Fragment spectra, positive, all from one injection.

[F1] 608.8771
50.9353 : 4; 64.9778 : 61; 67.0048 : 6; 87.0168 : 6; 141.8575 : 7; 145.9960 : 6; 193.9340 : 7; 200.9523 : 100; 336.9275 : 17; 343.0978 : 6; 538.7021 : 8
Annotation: Likely inorganic or metal-containing ion. Confidence 0.80. tR 8.4 min.

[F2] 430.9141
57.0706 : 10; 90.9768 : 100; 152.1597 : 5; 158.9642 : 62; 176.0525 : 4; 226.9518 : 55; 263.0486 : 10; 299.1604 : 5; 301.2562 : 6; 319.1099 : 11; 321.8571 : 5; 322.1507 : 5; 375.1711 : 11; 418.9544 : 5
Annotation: Likely salt cluster ion: C6H6O12Na7+. Confidence 0.84. tR 7.4 min.

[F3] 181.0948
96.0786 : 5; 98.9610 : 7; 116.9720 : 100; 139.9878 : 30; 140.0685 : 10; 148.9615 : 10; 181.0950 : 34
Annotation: Best ion formula, uncertain: C7H14N2NaO2+. Some main peaks are unassigned, so the spectrum may be mixed. tR 7.8 min.

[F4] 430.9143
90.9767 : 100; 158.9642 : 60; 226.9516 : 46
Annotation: Likely salt cluster ion: C6H6O12Na7+. Confidence 0.84. tR 8.2 min.

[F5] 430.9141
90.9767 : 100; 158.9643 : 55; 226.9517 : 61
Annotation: Likely salt cluster ion: C6H6O12Na7+. Confidence 0.84. tR 7.8 min.

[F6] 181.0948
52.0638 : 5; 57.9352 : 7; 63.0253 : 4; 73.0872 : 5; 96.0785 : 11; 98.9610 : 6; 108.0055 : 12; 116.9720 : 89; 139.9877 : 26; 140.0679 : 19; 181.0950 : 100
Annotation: Best ion formula, uncertain: C7H14N2NaO2+. tR 8.5 min.

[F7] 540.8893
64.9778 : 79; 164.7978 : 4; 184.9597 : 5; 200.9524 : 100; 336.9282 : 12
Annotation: Likely inorganic or metal-containing ion. Confidence 0.80. tR 8.5 min.

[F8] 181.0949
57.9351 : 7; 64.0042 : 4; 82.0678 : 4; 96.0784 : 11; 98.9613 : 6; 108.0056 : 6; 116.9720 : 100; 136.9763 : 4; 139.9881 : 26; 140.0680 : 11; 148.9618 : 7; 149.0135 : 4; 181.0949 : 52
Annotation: Best ion formula, uncertain: C7H14N2NaO2+. Some main peaks are unassigned, so the spectrum may be mixed. tR 8.2 min.

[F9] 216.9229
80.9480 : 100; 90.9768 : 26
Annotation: Likely salt cluster ion: C2O2ClF3Na3+. This scan alone may not settle the call. Confidence 0.95. tR 8.3 min.

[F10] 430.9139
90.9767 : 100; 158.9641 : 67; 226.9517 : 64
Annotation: Likely salt cluster ion: C6H6O12Na7+. Confidence 0.84. tR 8.5 min.

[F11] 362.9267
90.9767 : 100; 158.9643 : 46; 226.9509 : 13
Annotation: Likely salt cluster ion: C5H5O10Na6+. Confidence 0.94. tR 8.4 min.

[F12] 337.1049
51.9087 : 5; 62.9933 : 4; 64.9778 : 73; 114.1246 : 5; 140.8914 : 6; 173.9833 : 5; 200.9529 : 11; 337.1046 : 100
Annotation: Best ion formula, uncertain: C18H18NaO5+. This scan alone may not settle the call. tR 7.4 min.

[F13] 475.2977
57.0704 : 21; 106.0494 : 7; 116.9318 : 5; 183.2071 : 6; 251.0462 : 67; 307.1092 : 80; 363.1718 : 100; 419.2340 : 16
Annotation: Tentatively bis(2,4-ditert-butylphenyl) hydrogen phosphate, CC(C)(C)c1ccc(OP(=O)(O)Oc2ccc(C(C)(C)C)cc2C(C)(C)C)c(C(C)(C)C)c1 (C28H43O4P, [M+H]+). Likely class: Organic phosphoric acids and derivatives. Confidence 0.59. tR 7.6 min.
Annotated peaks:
57.0704 C4H9+
251.0462 C12H12O4P+
307.1092 C16H20O4P+
363.1718 C20H28O4P+
419.2340 C24H36O4P+ loss of C4H8
Candidates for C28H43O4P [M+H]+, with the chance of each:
0.59 bis(2,4-ditert-butylphenyl) hydrogen phosphate, CC(C)(C)c1ccc(OP(=O)(O)Oc2ccc(C(C)(C)C)cc2C(C)(C)C)c(C(C)(C)C)c1
0.41 other

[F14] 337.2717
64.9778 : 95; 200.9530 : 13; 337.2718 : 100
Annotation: Best ion formula, uncertain: C19H38NaO3+. Another ion of the same compound would help confirm this. tR 7.6 min.

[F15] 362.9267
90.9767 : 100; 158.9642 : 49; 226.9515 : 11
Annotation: Likely salt cluster ion: C5H5O10Na6+. Confidence 0.94. tR 8.0 min.

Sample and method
Source given for the study: environmental samples
MS platform: Q Exactive
Preparation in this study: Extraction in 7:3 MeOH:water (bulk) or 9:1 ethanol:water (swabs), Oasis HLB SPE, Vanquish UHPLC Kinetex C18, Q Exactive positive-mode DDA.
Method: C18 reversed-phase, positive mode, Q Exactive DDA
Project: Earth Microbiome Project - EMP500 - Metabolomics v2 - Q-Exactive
